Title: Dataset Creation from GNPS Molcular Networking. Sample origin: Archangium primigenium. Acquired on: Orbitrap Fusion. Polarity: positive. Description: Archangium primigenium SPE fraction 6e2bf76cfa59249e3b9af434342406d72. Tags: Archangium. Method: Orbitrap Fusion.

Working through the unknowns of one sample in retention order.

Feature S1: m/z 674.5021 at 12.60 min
73.0284 4 C3H5O2+
87.0438 6 C4H7O2+
89.0595 13 C4H9O2+
99.0800 11 C6H11O+
101.0957 8 C6H13O+
115.0749 15 C6H11O2+
117.0906 100 C6H13O2+
133.0853 7 C6H13O3+
157.1220 4 C9H17O2+
175.1322 25 C9H19O3+
229.1545 6
233.1742 5 C12H25O4+
244.1281 24
245.1123 4
245.1275 4
625.8154 4
Assignment: Likely PPG (11), CC(O)COC(C)COC(C)COC(C)COC(C)COC(C)COC(C)COC(C)COC(C)COC(C)COC(C)CO or a close isomer (C33H68O12, [M+NH4]+). Likely class: Organooxygen compounds. Estimated probability 0.74.
Possible structures for C33H68O12 [M+NH4]+ (probability): 0.33 PPG (11), CC(O)COC(C)COC(C)COC(C)COC(C)COC(C)COC(C)COC(C)COC(C)COC(C)COC(C)CO; 0.67 none of these

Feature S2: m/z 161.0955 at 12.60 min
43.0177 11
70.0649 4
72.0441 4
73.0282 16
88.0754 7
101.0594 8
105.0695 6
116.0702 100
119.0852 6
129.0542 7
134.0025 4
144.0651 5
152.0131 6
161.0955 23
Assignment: The ion is C11H13O+. This ion alone may not settle the call. Some main peaks are unassigned, so the spectrum may be mixed.

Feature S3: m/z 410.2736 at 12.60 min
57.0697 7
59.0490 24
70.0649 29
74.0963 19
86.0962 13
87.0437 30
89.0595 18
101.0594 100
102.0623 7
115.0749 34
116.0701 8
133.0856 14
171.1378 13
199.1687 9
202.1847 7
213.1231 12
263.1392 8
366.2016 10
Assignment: Tentative formulas, best first: C19H40NO8+ 0.61. Under C19H40NO8+: main product ions: 199.1687 C12H23O2+, 171.1378 C10H19O2+, 133.0856 C6H13O3+, 115.0749 C6H11O2+, 101.0594 C5H9O2+, 89.0595 C4H9O2+, 87.0437 C4H7O2+, 59.0490 C3H7O+, 57.0697 C4H9+.

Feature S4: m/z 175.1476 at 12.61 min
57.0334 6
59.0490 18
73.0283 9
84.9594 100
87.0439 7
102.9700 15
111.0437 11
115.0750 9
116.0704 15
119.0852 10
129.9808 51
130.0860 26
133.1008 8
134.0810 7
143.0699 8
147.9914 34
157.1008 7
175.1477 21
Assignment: Ion formula probably C13H19+. This ion alone may not settle the call. Some main peaks are unassigned, so the spectrum may be mixed.

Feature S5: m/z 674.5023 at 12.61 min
72.0806 6
86.0962 7
87.0439 9 C4H7O2+
89.0594 15 C4H9O2+
99.0800 11 C6H11O+
101.0960 5 C6H13O+
115.0749 16 C6H11O2+
117.0906 100 C6H13O2+
133.0853 8 C6H13O3+
175.1320 22 C9H19O3+
229.1541 7
233.1738 7 C12H25O4+
244.1286 21
245.1127 6
531.1049 5
Assignment: Likely PPG (11), CC(O)COC(C)COC(C)COC(C)COC(C)COC(C)COC(C)COC(C)COC(C)COC(C)COC(C)CO or a close isomer (C33H68O12, [M+NH4]+). Likely class: Organooxygen compounds. Estimated probability 0.75.
Possible structures for C33H68O12 [M+NH4]+ (probability): 0.33 PPG (11), CC(O)COC(C)COC(C)COC(C)COC(C)COC(C)COC(C)COC(C)COC(C)COC(C)COC(C)CO; 0.67 none of these

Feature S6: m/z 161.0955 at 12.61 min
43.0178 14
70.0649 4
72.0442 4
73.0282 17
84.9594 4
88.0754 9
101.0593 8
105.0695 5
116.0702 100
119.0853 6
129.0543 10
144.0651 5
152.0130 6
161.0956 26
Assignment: Ion formula probably C11H13O+. This ion alone may not settle the call. Some main peaks are unassigned, so the spectrum may be mixed.

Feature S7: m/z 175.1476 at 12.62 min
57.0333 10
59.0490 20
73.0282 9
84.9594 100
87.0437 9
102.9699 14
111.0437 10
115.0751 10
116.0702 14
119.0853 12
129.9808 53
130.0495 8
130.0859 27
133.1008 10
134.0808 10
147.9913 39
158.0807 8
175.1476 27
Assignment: Ion formula probably C13H19+. This ion alone may not settle the call. Some main peaks are unassigned, so the spectrum may be mixed.

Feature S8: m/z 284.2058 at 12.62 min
57.0697 32 C4H9+
69.0697 21 C5H9+
71.0490 20 C4H7O+
73.0282 44 C3H5O2+
81.0697 15 C6H9+
83.0852 13 C6H11+
89.0594 100 C4H9O2+ (loss of C8H21NO4)
95.0852 17 C7H11+ (loss of C5H19NO6)
109.1008 16 C8H13+ (loss of C4H17NO6)
125.0958 18 C8H13O+ (loss of C4H17NO5)
133.0855 76 C6H13O3+ (loss of C6H17NO3)
143.1061 14 C8H15O2+ (loss of C4H15NO4)
177.1118 18
207.1378 21
239.1486 62 C10H23O6+ (loss of C2H7N)
244.0623 17
249.1483 16
262.0730 29
Assignment: Ion formula probably C12H30NO6+. The call may need more than this one scan. Estimated probability 0.76.
Possible structures for C12H26O6 [M+NH4]+ (probability): 0.39 3,6,9,12,15-Pentaoxaheptadecan-1-ol, CCOCCOCCOCCOCCOCCO; 0.61 none of these
